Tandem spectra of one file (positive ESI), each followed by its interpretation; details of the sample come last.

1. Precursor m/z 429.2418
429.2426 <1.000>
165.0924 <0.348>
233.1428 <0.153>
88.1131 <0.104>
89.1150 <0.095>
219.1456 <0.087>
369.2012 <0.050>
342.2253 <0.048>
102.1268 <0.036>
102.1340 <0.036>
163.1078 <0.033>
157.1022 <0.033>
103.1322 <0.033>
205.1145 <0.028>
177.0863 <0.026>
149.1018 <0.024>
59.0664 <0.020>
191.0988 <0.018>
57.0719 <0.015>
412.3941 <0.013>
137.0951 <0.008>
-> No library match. Formula: undetermined. Fragments with one fitting formula: 163.1078 C6H15N2O3+, 157.1022 C12H13+, 88.1131 C5H14N+. Retention 9.5 min.

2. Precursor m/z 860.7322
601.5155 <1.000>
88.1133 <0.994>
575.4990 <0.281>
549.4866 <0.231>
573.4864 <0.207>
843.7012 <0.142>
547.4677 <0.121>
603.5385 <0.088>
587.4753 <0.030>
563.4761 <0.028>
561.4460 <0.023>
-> The ion is C53H98NO7+. This scan alone may not settle the call. Retention 9.6 min.

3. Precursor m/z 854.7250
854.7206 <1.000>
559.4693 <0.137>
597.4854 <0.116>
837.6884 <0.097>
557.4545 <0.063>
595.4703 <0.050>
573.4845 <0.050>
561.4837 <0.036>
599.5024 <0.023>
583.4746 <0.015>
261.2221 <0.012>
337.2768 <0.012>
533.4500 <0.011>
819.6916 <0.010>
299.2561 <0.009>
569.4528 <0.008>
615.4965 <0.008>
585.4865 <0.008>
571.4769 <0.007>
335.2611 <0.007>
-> The ion is C54H96NO6+. Retention 9.7 min.

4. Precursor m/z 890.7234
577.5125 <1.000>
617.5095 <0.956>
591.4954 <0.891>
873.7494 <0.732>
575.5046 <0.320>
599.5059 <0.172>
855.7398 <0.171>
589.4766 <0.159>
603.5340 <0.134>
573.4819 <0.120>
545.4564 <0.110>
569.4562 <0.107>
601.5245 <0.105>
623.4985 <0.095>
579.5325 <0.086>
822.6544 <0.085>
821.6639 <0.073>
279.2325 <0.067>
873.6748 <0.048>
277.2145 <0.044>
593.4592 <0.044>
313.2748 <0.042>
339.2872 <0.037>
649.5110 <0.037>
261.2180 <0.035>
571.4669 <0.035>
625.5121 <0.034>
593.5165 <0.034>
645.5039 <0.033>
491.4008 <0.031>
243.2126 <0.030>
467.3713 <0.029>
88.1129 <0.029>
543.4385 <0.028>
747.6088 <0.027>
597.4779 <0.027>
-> The ion is C57H96NO6+. This scan alone may not settle the call. Retention 9.7 min.

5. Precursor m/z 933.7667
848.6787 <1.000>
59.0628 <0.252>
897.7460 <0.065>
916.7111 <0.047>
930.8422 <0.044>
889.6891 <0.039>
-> Best ion formula, uncertain: C59H101N2O6+. Another ion of the same compound would help confirm this. Estimated probability 0.63. Retention 9.7 min.
Annotated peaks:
848.6787: C54H90NO6+ loss of C5H11N
897.7460: C59H97N2O4+ loss of 2 H2O

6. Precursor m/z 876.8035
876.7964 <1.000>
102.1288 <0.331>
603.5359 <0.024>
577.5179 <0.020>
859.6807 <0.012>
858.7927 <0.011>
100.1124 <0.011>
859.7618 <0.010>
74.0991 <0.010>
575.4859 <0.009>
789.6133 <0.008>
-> Best ion formula, uncertain: C55H106NO6+. Class: Glycerolipids. This scan alone may not settle the call. Estimated probability 0.88. Retention 9.9 min.
Annotated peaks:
577.5179: C37H69O4+
603.5359: C39H71O4+
876.7964: precursor

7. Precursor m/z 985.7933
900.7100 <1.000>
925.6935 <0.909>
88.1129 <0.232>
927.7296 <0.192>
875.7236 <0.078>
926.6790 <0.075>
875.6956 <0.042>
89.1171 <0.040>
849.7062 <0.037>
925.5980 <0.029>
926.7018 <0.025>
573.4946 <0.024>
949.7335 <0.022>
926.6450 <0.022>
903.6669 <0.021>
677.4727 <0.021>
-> Best ion formula, uncertain: C63H105N2O6+. Another ion of the same compound would help confirm this. Estimated probability 0.80. Retention 10.0 min.
Annotated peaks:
88.1129: C5H14N+
875.6956: C60H91O4+
900.7100: C58H94NO6+ loss of C5H11N
927.7296: C60H97NO6+•

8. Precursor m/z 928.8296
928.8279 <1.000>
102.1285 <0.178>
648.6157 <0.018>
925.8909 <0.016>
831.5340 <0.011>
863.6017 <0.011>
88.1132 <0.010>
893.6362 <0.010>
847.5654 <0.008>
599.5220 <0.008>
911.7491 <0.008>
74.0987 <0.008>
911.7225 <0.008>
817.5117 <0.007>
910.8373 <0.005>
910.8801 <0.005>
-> Best ion formula, uncertain: C59H110NO6+. This scan alone may not settle the call. Estimated probability 0.86. Retention 10.0 min.
Annotated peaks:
599.5220: C36H71O6+
928.8279: precursor

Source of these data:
Organism or sample type: Homo sapiens
Study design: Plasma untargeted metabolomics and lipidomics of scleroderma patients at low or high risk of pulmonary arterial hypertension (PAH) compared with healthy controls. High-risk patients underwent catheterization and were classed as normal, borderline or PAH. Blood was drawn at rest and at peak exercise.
Run details: clinical group: healthy control; treatment: peak exercise; material: plasma; method: reversed-phase LC-MS, positive mode, QTOF
Data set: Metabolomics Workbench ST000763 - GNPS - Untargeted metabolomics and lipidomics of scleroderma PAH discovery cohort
